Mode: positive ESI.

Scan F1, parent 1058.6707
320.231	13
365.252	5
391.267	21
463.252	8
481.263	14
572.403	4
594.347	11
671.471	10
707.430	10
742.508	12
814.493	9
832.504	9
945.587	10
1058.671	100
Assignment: C53H93N7NaO13+; most likely C53H93N7O13 as [M+Na]+. No structure assigned. Likely class: Peptidomimetics. Eluted at 373 s.
Peak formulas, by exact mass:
- 1058.671 C53H93N7NaO13+ precursor
- 945.587 C47H82N6NaO12+ (C6H11NO lost)
Possible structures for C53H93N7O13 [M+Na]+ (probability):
- Surfactin C, CC(C)CCCCCCCCCC1CC(O)=NC(CCC(=O)O)C(O)=NC(CC(C)C)C(O)=NC(CC(C)C)C(O)=NC(C(C)C)C(O)=NC(CC(=O)O)C(O)=NC(CC(C)C)C(O)=NC(CC(C)C)C(=O)O1, p=0.30
- CC(C)CCCCCCCCCCC1OC(=O)C(CC(C)C)NC(=O)C(CC(C)C)NC(=O)C(CC(=O)O)NC(=O)C(C(C)C)NC(=O)C(CC(C)C)NC(=O)C(CC(C)C)NC(=O)C(CCC(=O)O)NC1=O, p=0.10
- CCCCCCCCCCCCC1CC(=O)NC(CCC(=O)O)C(=O)NC(CC(C)C)C(=O)NC(CC(C)C)C(=O)NC(C(C)C)C(=O)NC(CC(=O)O)C(=O)NC(CC(C)C)C(=O)NC(CC(C)C)C(=O)O1, p=0.10
- CCC(C)CCCCCCCCC1CC(O)=NC(CCC(=O)O)C(O)=NC(CC(C)C)C(O)=NC(CC(C)C)C(O)=NC(C(C)C)C(O)=NC(CC(=O)O)C(O)=NC(CC(C)C)C(O)=NC(CC(C)C)C(=O)O1, p=0.06
- CCC(C)CCCCCCCCC1CC(=O)NC(CCC(=O)O)C(=O)NC(CC(C)C)C(=O)NC(CC(C)C)C(=O)NC(C(C)C)C(=O)NC(CC(=O)O)C(=O)NC(CC(C)C)C(=O)NC(C(C)CC)C(=O)O1, p=0.06
- not listed, p=0.38

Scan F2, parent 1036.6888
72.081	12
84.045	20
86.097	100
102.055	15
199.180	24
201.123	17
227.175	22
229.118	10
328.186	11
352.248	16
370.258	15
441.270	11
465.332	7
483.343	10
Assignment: C53H94N7O13+; most likely C53H93N7O13 as [M+H]+. No structure assigned. Likely class: Peptidomimetics. Eluted at 374 s.
Peak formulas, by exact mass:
- 483.343 C26H47N2O6+
- 465.332 C26H45N2O5+
- 229.118 C10H17N2O4+
- 227.175 C12H23N2O2+
- 201.123 C9H17N2O3+
- 199.180 C11H23N2O+
- 102.055 C4H8NO2+
- 86.097 C5H12N+
- 84.045 C4H6NO+
- 72.081 C4H10N+
Possible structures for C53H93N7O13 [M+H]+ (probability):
- Surfactin C, CC(C)CCCCCCCCCC1CC(O)=NC(CCC(=O)O)C(O)=NC(CC(C)C)C(O)=NC(CC(C)C)C(O)=NC(C(C)C)C(O)=NC(CC(=O)O)C(O)=NC(CC(C)C)C(O)=NC(CC(C)C)C(=O)O1, p=0.30
- CCCCCCCCCCCCC1CC(=O)NC(CCC(=O)O)C(=O)NC(CC(C)C)C(=O)NC(CC(C)C)C(=O)NC(C(C)C)C(=O)NC(CC(=O)O)C(=O)NC(CC(C)C)C(=O)NC(CC(C)C)C(=O)O1, p=0.15
- CC(C)CCCCCCCCCCC1OC(=O)C(CC(C)C)NC(=O)C(CC(C)C)NC(=O)C(CC(=O)O)NC(=O)C(C(C)C)NC(=O)C(CC(C)C)NC(=O)C(CC(C)C)NC(=O)C(CCC(=O)O)NC1=O, p=0.07
- CCC(C)CCCCCCCCC1CC(O)=NC(CCC(=O)O)C(O)=NC(CC(C)C)C(O)=NC(CC(C)C)C(O)=NC(C(C)C)C(O)=NC(CC(=O)O)C(O)=NC(CC(C)C)C(O)=NC(CC(C)C)C(=O)O1, p=0.06
- CCC(C)CCCCCCCCC1CC(=O)NC(CCC(=O)O)C(=O)NC(CC(C)C)C(=O)NC(CC(C)C)C(=O)NC(C(C)C)C(=O)NC(CC(=O)O)C(=O)NC(CC(C)C)C(=O)NC(C(C)CC)C(=O)O1, p=0.05
- not listed, p=0.37

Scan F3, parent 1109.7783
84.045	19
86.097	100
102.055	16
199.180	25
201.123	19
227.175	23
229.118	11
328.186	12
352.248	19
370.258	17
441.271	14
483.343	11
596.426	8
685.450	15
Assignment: C57H105N8O13+; most likely C57H101N7O13 as [M+NH4]+. No structure assigned. Eluted at 375 s.
Peak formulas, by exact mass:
- 328.186 C15H26N3O5+
- 229.118 C10H17N2O4+
- 227.175 C12H23N2O2+
- 201.123 C9H17N2O3+
- 199.180 C11H23N2O+
- 102.055 C4H8NO2+
- 86.097 C5H12N+
- 84.045 C4H6NO+

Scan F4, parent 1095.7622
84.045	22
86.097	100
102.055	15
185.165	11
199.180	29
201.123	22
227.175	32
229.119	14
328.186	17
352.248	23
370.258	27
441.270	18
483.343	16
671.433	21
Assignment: Best ion formula, uncertain: C56H103N8O13+. Eluted at 376 s.
Peak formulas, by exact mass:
- 483.343 C26H47N2O6+
- 352.248 C20H34NO4+
- 328.186 C13H24N6O4+•
- 229.119 C10H17N2O4+
- 227.175 C12H23N2O2+
- 201.123 C9H17N2O3+
- 199.180 C11H23N2O+
- 185.165 C10H21N2O+
- 102.055 C4H8NO2+
- 86.097 C5H12N+
- 84.045 C4H6NO+

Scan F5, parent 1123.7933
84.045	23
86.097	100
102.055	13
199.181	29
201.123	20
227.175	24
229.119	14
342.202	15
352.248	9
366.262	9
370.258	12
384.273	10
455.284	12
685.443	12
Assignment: C58H107N8O13+; most likely C58H103N7O13 as [M+NH4]+. No structure assigned. Eluted at 379 s.
Peak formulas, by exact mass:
- 685.443 C39H61N2O8+
- 384.273 C17H34N7O3+
- 366.262 C17H32N7O2+
- 352.248 C20H34NO4+
- 342.202 C14H26N6O4+•
- 229.119 C10H17N2O4+
- 227.175 C12H23N2O2+
- 201.123 C9H17N2O3+
- 199.181 C11H23N2O+
- 102.055 C4H8NO2+
- 86.097 C5H12N+
- 84.045 C4H6NO+

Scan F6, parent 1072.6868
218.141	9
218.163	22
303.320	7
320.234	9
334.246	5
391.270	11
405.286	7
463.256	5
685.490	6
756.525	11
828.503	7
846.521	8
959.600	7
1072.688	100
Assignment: Tentatively CCCCCCCCCCCCCC1CC(=O)NC(CCC(=O)O)C(=O)NC(CC(C)C)C(=O)NC(CC(C)C)C(=O)NC(CC(C)C)C(=O)NC(CC(=O)O)C(=O)NC(CC(C)C)C(=O)NC(C(C)C)C(=O)O1 or a related isomer (C54H95N7O13, [M+Na]+). Eluted at 384 s.
Peak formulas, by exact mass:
- 1072.688 C54H95N7NaO13+ precursor
- 828.503 C45H70N3O11+
- 320.234 C18H30N3O2+
- 218.163 C11H21N3Na+
- 218.141 C11H16N5+

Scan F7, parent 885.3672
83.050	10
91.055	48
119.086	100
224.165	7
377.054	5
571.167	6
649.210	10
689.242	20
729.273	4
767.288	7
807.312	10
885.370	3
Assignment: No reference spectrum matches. Formula: undetermined. Small ions: 119.086 C9H11+, 91.055 C7H7+, 83.050 C5H7O+. Commonly read as 91.055 (benzyl or tropylium), though other structures fit. Eluted at 385 s.

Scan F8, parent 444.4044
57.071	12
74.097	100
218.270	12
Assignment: The ion is C26H54NO4+. A better scan would help confirm this. Eluted at 389 s.
Peak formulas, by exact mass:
- 74.097 C4H12N+
- 57.071 C4H9+
Possible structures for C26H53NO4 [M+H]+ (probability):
- (1-hydroxy-3-octadecoxypropan-2-yl) N-butylcarbamate, CCCCCCCCCCCCCCCCCCOCC(CO)OC(=O)NCCCC, p=0.12
- not listed, p=0.88

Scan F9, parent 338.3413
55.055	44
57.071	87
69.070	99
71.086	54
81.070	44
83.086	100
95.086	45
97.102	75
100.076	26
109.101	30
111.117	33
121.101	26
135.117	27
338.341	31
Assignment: C22H44NO+; most likely C22H43NO as [M+H]+. No structure assigned. Eluted at 391 s.
Peak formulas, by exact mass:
- 338.341 C22H44NO+ precursor
- 135.117 C10H15+
- 121.101 C9H13+
- 111.117 C8H15+
- 109.101 C8H13+
- 100.076 C5H10NO+
- 97.102 C7H13+
- 95.086 C7H11+
- 83.086 C6H11+
- 81.070 C6H9+
- 71.086 C5H11+
- 69.070 C5H9+
- 57.071 C4H9+
- 55.055 C4H7+

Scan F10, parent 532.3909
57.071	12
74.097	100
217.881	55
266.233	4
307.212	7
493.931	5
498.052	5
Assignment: The ion is C32H55NO3P+. A better scan would help confirm this. Eluted at 392 s.
Peak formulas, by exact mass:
- 57.071 C4H9+

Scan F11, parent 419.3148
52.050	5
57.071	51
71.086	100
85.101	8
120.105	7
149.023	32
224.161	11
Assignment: C26H43O4+; most likely C26H42O4 as [M+H]+. No structure assigned. Likely class: Benzene and substituted derivatives. Eluted at 393 s.
Peak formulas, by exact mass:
- 149.023 C8H5O3+
- 85.101 C6H13+
- 71.086 C5H11+
- 57.071 C4H9+
Possible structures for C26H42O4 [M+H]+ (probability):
- Diisononyl phthalate, CC(C)CCCCCCOC(=O)c1ccccc1C(=O)OCCCCCCC(C)C, p=0.30
- Bis(3,5,5-trimethylhexyl) phthalate, CC(CCOC(=O)c1ccccc1C(=O)OCCC(C)CC(C)(C)C)CC(C)(C)C, p=0.05
- bis(2,4-dimethylheptyl) benzene-1,2-dicarboxylate, CCCC(C)CC(C)COC(=O)c1ccccc1C(=O)OCC(C)CC(C)CCC, p=0.03
- not listed, p=0.62

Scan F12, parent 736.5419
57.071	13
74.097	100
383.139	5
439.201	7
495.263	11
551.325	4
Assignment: Best ion formula, uncertain: C51H71NNaO+. A better scan would help confirm this. Eluted at 393 s.
Peak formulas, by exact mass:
- 74.097 C4H12N+
- 57.071 C4H9+

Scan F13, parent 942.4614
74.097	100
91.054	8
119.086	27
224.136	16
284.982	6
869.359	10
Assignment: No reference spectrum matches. Formula: undetermined. Small ions: 119.086 C9H11+, 91.054 C7H7+, 74.097 C4H12N+. Eluted at 406 s.

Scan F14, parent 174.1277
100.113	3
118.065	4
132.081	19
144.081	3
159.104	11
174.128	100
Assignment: Tentatively 2,2,4-Trimethyl-1,2-dihydroquinoline, CC1=CC(C)(C)Nc2ccccc21 (C12H15N, [M+H]+). Eluted at 470 s.
Peak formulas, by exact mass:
- 174.128 C12H16N+ precursor
- 159.104 C11H13N+•
- 144.081 C10H10N+ (C2H6 lost)
- 132.081 C9H10N+ (C3H6 lost)
- 118.065 C8H8N+ (C4H8 lost)
Possible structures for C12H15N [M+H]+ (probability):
- 2,2,4-Trimethyl-1,2-dihydroquinoline, CC1=CC(C)(C)Nc2ccccc21, p=0.68
- not listed, p=0.32

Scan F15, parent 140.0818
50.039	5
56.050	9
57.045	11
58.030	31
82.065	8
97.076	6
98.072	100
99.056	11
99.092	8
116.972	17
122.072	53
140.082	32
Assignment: C6H10N3O+; most likely C6H9N3O as [M+H]+. No structure assigned. Eluted at 483 s.
Peak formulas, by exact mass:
- 140.082 C6H10N3O+ precursor
- 122.072 C6H8N3+ (H2O lost)
- 99.056 C4H7N2O+ (C2H3N lost)
- 98.072 C4H8N3+ (C2H2O lost)
- 97.076 C5H9N2+ (HNCO lost)
- 82.065 C5H8N+ (CH2N2O lost)
- 58.030 C2H4NO+ (C4H6N2 lost)
- 57.045 C2H5N2+ (C4H5NO lost)
- 56.050 C3H6N+ (C3H4N2O lost)

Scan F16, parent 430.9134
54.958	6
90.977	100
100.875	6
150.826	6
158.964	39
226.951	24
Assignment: Likely salt cluster ion: C6H6O12Na7+. Eluted at 487 s.

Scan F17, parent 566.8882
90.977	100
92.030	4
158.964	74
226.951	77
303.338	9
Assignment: Reads as inorganic or metal-containing ion. Eluted at 488 s.

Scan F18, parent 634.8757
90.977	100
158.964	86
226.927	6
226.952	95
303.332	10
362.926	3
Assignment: Reads as inorganic or metal-containing ion. Eluted at 489 s.

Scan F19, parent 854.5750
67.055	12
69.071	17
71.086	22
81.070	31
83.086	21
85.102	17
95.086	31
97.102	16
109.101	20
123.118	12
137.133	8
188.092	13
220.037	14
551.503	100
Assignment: C43H85NO13P+; most likely C43H84NO13P as [M+H]+. No structure assigned. Eluted at 491 s.
Peak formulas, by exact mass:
- 551.503 C35H67O4+
- 220.037 C7H11NO5P+
- 188.092 C8H14NO4+
- 137.133 C10H17+
- 123.118 C9H15+
- 109.101 C8H13+
- 97.102 C7H13+
- 95.086 C7H11+
- 85.102 C6H13+
- 83.086 C6H11+
- 81.070 C6H9+
- 71.086 C5H11+
- 69.071 C5H9+
- 67.055 C5H7+
Possible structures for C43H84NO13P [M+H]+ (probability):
- CCCCCCCCCCCCCCCC(=O)OCC(COP(=O)(O)OCCNCC1(O)OCC(O)C(O)C1O)OC(=O)CCCCCCCCCCCCCCC, p=0.60
- not listed, p=0.40

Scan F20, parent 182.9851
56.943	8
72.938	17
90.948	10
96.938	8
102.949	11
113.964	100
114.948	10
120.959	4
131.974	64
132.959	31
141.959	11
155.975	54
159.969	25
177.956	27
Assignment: Reads as inorganic or metal-containing ion. Eluted at 492 s.

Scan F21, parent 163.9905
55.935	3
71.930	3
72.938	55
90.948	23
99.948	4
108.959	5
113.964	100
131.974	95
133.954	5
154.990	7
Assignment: Reads as inorganic or metal-containing ion. Eluted at 492 s.

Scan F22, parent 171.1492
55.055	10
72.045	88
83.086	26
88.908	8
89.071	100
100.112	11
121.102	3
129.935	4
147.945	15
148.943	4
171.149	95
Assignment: [M+H]+ of C9H18N2O, probably 3-Cyclohexyl-1,1-dimethylurea, CN(C)C(=O)NC1CCCCC1. Eluted at 493 s.
Peak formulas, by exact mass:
- 171.149 C9H19N2O+ precursor
- 100.112 C6H14N+ (C3H5NO lost)
- 89.071 C3H9N2O+ (C6H10 lost)
- 83.086 C6H11+ (C3H8N2O lost)
- 72.045 C3H6NO+ (C6H13N lost)
- 55.055 C4H7+ (C5H12N2O lost)
Possible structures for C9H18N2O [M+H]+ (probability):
- 3-Cyclohexyl-1,1-dimethylurea, CN(C)C(=O)NC1CCCCC1, p=0.71
- not listed, p=0.29

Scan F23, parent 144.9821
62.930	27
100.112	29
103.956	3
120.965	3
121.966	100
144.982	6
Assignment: Reads as inorganic or metal-containing ion. Eluted at 493 s.

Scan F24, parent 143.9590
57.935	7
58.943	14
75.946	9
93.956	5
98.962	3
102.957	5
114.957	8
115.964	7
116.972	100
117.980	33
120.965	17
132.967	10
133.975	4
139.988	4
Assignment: Reads as inorganic or metal-containing ion. Eluted at 493 s.

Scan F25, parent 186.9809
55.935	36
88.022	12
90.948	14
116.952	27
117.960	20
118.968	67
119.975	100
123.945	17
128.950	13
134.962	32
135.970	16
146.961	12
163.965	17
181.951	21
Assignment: Reads as inorganic or metal-containing ion. Eluted at 495 s.

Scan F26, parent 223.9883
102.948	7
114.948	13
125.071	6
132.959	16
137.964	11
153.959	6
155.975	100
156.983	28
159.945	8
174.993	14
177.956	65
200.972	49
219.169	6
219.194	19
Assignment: Reads as inorganic or metal-containing ion. Eluted at 497 s.

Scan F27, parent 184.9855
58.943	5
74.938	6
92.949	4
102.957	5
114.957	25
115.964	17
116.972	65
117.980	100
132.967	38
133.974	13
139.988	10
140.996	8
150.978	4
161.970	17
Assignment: Reads as inorganic or metal-containing ion. Eluted at 497 s.

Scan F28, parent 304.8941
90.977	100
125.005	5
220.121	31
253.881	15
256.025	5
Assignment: Reads as inorganic or metal-containing ion. A better scan would help confirm this. Eluted at 500 s.

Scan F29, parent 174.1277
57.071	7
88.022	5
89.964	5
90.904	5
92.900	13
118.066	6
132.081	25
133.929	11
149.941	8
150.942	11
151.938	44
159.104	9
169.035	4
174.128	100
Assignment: The ion is C12H16N+. Eluted at 501 s.

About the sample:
The study covers: Botrytis cinerea, Bacillus subtilis
MS platform: Q Exactive HF
Method: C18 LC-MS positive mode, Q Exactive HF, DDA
Title: Botrytis-Bacillus - Interaction
Keywords: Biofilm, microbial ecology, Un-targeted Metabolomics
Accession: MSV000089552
